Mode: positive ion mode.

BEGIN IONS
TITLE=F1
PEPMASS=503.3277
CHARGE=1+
307.1086 15 C16H20O4P+
335.1395 11 C18H24O4P+
363.1709 42 C20H28O4P+
391.2023 100 C22H32O4P+
419.2337 5 C24H36O4P+ (loss of C6H12)
447.2643 41 C26H40O4P+ (loss of C4H8)
503.3255 4 C30H48O4P+ (precursor)
END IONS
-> [M+H]+ of C30H47O4P; a weak lead is bis(2,4-ditert-butylphenyl) ethyl phosphate, CCOP(=O)(Oc1ccc(C(C)(C)C)cc1C(C)(C)C)Oc1ccc(C(C)(C)C)cc1C(C)(C)C or something close to it. Likely class: Organic phosphoric acids and derivatives. tR 2683 s.
Possible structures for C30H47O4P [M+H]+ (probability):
  bis(2,4-ditert-butylphenyl) ethyl phosphate, CCOP(=O)(Oc1ccc(C(C)(C)C)cc1C(C)(C)C)Oc1ccc(C(C)(C)C)cc1C(C)(C)C, p=38%
  none of these, p=62%

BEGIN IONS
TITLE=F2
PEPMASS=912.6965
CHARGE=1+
227.1998 97 C14H27O2+
255.2311 100 C16H31O2+
END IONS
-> C48H98NO14+; most likely C48H94O14 as [M+NH4]+. No structure assigned. A better scan would help confirm this. tR 2693 s.
Possible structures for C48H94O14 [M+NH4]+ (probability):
  CCCCCCCCCCCCCC(=O)OCCOCCOCCOCCOCCOCCOCCOCCOCCOCCOCCOC(=O)CCCCCCCCCCC (in silico), p=17%
  none of these, p=83%

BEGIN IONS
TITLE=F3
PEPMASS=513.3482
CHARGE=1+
401.2227 13 C24H34O3P+
457.2852 100 C28H42O3P+ (loss of C4H8)
513.3475 22 C32H50O3P+ (precursor)
END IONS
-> Ion formula probably C32H50O3P+. tR 2696 s.
Possible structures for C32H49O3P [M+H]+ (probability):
  CC(C)COp1oc2c(C(C)(C)C)cc(C(C)(C)C)cc2c2cc(C(C)(C)C)cc(C(C)(C)C)c2o1, p=12%
  CCCCOp1oc2c(C(C)(C)C)cc(C(C)(C)C)cc2c2cc(C(C)(C)C)cc(C(C)(C)C)c2o1 (in silico), p=8%
  CC(C)COp1oc2c(CC(C)C)cc(CC(C)C)cc2c2cc(CC(C)C)cc(CC(C)C)c2o1, p=4%
  none of these, p=76%

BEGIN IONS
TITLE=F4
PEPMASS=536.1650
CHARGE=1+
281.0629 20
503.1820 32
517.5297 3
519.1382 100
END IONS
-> Reads as siloxane background ion. A better scan would help confirm this. tR 2699 s.

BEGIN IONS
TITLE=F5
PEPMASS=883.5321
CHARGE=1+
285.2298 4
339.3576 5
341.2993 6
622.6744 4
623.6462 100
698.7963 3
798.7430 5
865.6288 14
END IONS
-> Ion formula probably C47H80O13P+. A better scan would help confirm this. Some main peaks are unassigned, so the spectrum may be mixed. tR 2703 s.

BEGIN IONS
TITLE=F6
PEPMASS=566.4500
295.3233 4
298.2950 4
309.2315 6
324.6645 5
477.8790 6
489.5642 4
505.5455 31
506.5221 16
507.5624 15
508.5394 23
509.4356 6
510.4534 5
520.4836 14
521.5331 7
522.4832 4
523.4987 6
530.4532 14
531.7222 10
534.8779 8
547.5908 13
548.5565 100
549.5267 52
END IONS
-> Ion formula probably C30H65NO6P+. A better scan would help confirm this. tR 2704 s.

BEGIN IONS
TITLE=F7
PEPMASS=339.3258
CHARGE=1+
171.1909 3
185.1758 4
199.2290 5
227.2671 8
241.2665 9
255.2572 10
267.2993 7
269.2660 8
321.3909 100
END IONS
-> Ion formula C22H43O2+; adduct and structure open. A better scan would help confirm this. Some main peaks are unassigned, so the spectrum may be mixed. tR 2723 s.

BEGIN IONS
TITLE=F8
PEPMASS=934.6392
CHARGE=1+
527.3940 6 C30H55O7+
583.4842 4
637.3998 4
639.5997 4
675.6152 4
693.4001 30 C41H57O9+
731.6096 27 C53H79O+
748.9233 30
749.5507 100 C44H77O9+
787.5989 18 C55H79O3+
805.4337 35
843.7091 13
861.0160 3
861.7471 6
899.8540 13
END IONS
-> Tentatively CC(C)(C)c1cc(CCC(=O)OCC(CO)(COC(=O)CCc2cc(C(C)(C)C)c(O)c(C(C)(C)C)c2)COC(=O)CCc2cc(C(C)(C)C)c(O)c(C(C)(C)C)c2)cc(C(C)(C)C)c1O (C56H84O10, [M+NH4]+). A better scan would help confirm this. tR 2726 s.
Possible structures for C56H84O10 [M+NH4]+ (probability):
  CC(C)(C)c1cc(CCC(=O)OCC(CO)(COC(=O)CCc2cc(C(C)(C)C)c(O)c(C(C)(C)C)c2)COC(=O)CCc2cc(C(C)(C)C)c(O)c(C(C)(C)C)c2)cc(C(C)(C)C)c1O, p=64%
  none of these, p=36%

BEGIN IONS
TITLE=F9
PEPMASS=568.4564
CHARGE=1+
123.1167 23 C9H15+
311.2939 9 C20H39O2+
328.3203 4 C20H42NO2+
368.3514 100 C23H46NO2+
394.3672 5 C25H48NO2+
568.4554 33 C33H62NO6+ (precursor)
END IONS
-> C33H62NO6+; most likely C33H61NO6 as [M+H]+. No structure assigned. tR 2737 s.
Possible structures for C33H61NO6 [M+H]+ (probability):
  CCCCCCCCCCCCCCCCCC(=O)OCCN1C(C)(C)CC(OC(=O)CCC(=O)O)CC1(C)C (in silico), p=21%
  none of these, p=79%

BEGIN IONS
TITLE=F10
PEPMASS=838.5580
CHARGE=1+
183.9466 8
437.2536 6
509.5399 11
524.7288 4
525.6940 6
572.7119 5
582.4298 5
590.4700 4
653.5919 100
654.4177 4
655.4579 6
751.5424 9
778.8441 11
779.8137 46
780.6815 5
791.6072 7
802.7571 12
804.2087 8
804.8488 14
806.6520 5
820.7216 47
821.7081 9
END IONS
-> Ion formula probably C46H81NO10P+. tR 2740 s.

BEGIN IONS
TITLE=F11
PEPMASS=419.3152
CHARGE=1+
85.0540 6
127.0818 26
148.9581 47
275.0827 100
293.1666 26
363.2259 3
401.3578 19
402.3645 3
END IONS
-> Ion formula C26H43O4+; adduct and structure open. A better scan would help confirm this. Some main peaks are unassigned, so the spectrum may be mixed. tR 2747 s.

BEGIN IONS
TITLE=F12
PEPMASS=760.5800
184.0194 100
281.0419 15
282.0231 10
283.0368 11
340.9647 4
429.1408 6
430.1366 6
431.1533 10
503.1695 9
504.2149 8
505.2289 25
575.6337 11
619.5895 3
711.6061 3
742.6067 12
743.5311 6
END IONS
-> Ion formula probably C42H83NO8P+. Some main peaks are unassigned, so the spectrum may be mixed. tR 2751 s.

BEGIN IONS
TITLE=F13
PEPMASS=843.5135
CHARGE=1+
407.3681 8 C30H47+
459.2881 35
505.3122 100
825.6088 11
END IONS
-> Ion formula probably C46H77NaO10P+. tR 2755 s.

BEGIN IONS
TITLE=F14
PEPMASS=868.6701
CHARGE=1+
227.1820 73
255.2099 100 C19H27+
387.3515 4
850.6794 6
851.7831 7
END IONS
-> C46H94NO13+; most likely C46H90O13 as [M+NH4]+. No structure assigned. Likely class: Glycerolipids. A better scan would help confirm this. tR 2763 s.
Possible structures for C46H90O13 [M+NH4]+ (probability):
  CCCCCCCCCCCCCC(=O)OCCOCCOCCOCCOCCOCCOCCOCCOCCOCCOC(=O)CCCCCCCCCCC (in silico), p=18%
  none of these, p=82%

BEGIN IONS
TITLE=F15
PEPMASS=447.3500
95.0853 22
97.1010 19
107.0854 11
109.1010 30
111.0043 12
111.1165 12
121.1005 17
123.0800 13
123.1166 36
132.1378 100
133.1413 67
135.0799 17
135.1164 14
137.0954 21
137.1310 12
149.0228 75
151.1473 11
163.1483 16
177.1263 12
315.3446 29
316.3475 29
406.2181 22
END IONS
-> Low-mass fragments fit 163.1483 C12H19+, 135.1164 C10H15+, 132.1378 C7H18NO+, 123.1166 C9H15+, 111.1165 C8H15+, 109.1010 C8H13+, 107.0854 C8H11+, 97.1010 C7H13+, 95.0853 C7H11+. tR 2767 s.

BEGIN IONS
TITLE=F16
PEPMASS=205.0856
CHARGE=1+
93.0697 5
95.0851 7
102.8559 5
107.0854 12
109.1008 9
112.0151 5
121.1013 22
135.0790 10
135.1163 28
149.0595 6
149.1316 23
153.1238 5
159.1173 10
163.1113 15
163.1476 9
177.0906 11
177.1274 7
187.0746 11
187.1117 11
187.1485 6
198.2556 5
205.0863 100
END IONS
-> Ion formula C12H13O3+; adduct and structure open. A better scan would help confirm this. tR 2773 s.

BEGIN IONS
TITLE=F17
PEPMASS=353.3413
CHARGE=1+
151.1559 3
265.2876 3
283.2498 7
285.3129 100 C19H41O+ (loss of C4H4O)
311.3403 5
317.3531 15
END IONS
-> C23H45O2+; most likely C23H44O2 as [M+H]+. No structure assigned. A better scan would help confirm this. tR 2779 s.

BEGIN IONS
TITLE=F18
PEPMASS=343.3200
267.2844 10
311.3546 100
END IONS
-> Ion formula probably C21H43O3+. Some main peaks are unassigned, so the spectrum may be mixed. tR 2780 s.

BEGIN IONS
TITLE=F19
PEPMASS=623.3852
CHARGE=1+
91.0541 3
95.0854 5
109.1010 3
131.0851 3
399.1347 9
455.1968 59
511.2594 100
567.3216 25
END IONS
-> Ranked ion formulas (unconfirmed): C45H51O2+ 0.20. Losses from the precursor: C4H8 to 567.3216. Low-mass fragments fit 95.0854 C7H11+. tR 2788 s.

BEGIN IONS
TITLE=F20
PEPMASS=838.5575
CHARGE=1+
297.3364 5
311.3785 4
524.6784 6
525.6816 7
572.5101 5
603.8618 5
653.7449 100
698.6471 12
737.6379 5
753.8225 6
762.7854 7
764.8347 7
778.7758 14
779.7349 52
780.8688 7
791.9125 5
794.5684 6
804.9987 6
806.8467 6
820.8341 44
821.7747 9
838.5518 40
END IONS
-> Ion formula C46H81NO10P+; adduct and structure open. A better scan would help confirm this. Some main peaks are unassigned, so the spectrum may be mixed. tR 2803 s.

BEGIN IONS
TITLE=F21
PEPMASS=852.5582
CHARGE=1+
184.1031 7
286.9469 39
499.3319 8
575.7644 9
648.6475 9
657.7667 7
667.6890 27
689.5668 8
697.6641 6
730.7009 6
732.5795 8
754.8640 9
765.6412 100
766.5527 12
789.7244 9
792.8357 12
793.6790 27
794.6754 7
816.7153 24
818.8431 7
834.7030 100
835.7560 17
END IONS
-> Ion formula probably C43H83NO13P+. This ion alone may not settle the call. Some main peaks are unassigned, so the spectrum may be mixed. tR 2815 s.

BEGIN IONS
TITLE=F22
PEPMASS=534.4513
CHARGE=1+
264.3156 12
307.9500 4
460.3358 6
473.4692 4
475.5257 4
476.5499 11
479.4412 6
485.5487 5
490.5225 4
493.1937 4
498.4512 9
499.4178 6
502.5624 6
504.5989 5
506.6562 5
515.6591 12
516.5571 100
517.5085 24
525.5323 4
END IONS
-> Ion formula probably C33H60NO4+. A better scan would help confirm this. tR 2816 s.

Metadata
Source: Homo sapiens
Instrument: LTQ Orbitrap Velos
Preparation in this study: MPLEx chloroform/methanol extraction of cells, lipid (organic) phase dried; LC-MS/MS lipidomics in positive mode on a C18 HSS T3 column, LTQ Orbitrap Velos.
Time: 48 h
Material: primary lung fibroblasts
Method: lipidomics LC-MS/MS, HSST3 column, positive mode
Treatment: icMERS-CoV infection
Data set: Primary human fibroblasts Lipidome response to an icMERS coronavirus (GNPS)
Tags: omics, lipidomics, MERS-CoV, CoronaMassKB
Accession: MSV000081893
